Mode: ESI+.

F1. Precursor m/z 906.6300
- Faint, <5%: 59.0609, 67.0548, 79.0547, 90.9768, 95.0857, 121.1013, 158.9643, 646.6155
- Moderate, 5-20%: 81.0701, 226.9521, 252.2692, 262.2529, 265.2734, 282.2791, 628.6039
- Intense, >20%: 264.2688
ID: Tentative composition C48H92NO12S+. Class: Sphingolipids. RT 460 s.
Assigned peaks: m/z 81.0701 C6H9+; m/z 252.2692 C17H34N+; m/z 262.2529 C18H32N+; m/z 264.2688 C18H34N+; m/z 282.2791 C18H36NO+

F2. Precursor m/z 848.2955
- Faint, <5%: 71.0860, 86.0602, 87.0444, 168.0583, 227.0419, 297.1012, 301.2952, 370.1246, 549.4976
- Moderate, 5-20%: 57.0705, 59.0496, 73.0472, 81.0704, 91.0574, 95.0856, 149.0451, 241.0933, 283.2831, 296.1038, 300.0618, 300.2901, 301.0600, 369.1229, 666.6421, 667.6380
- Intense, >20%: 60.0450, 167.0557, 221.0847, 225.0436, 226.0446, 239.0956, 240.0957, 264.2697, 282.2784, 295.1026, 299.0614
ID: Likely siloxane background ion. RT 407 s.

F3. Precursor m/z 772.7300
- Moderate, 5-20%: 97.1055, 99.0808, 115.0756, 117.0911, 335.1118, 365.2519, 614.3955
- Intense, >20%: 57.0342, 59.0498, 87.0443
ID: By mass alone: 87.0443 C4H7O2+, 59.0498 C3H7O+, 57.0342 C3H5O+. RT 410 s.

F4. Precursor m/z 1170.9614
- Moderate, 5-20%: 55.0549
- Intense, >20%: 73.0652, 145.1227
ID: By mass alone: 73.0652 C4H9O+, 55.0549 C4H7+. RT 455 s.

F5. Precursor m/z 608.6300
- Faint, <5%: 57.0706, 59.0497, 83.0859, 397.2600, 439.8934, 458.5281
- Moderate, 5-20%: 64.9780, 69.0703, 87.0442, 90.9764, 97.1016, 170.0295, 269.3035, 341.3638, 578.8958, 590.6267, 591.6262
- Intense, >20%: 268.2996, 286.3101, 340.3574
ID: Likely formula C40H81NO2 ([M+H]+, ion C40H82NO2+). RT 446 s.
Assigned peaks: m/z 59.0497 C3H7O+; m/z 69.0703 C5H9+; m/z 87.0442 C4H7O2+; m/z 97.1016 C7H13+; m/z 268.2996 C18H38N+; m/z 286.3101 C18H40NO+; m/z 340.3574 C22H46NO+; m/z 590.6267 C40H80NO+ (loss of H2O)
Chance of each structure for C40H81NO2 [M+H]+: N-[(2S,3R)-3-hydroxyoctadecan-2-yl]docosanamide, CCCCCCCCCCCCCCCCCCCCCC(=O)NC(C)C(O)CCCCCCCCCCCCCCC, p=0.30; something else, p=0.70

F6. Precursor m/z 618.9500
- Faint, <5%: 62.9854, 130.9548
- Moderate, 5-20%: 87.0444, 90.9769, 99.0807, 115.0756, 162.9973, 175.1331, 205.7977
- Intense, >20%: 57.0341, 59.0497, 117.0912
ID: By mass alone: 87.0444 C4H7O2+, 59.0497 C3H7O+, 57.0341 C3H5O+. RT 447 s.

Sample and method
Sample origin: Homo sapiens
MS platform: Q Exactive
Study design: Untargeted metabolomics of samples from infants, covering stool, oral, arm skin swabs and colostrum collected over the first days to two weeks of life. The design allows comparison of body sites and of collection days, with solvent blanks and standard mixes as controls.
Time: day 8
Method: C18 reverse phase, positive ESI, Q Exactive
Extract: ethanol-water (9:1)
Material: feces
Tags: SEED, untargeted metabolomics, fecal
